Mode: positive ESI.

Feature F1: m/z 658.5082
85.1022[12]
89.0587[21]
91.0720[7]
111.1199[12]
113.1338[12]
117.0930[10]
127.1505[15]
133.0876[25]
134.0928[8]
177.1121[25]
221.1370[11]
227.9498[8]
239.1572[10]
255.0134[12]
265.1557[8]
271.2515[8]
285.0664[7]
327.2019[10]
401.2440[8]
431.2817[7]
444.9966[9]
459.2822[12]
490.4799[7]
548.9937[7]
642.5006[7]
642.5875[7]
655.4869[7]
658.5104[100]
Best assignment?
Best ion formula, uncertain: C33H72NO11+. RT = 405 s

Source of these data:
Source given for the study: Homo sapiens
Instrument: maXis
Study design: Personal beauty products brought in by volunteers were analysed by LC-MS/MS to catalogue ingredients that later appear on skin. The products were sampled before the study (T0) and when volunteers returned to their normal routine (weeks 7-9). Each run is one product from one volunteer.
Sample: material: personal beauty product; method: UPLC-Q-TOF maXis positive mode
Project: Personal Beauty products used during T0 and T7-T9
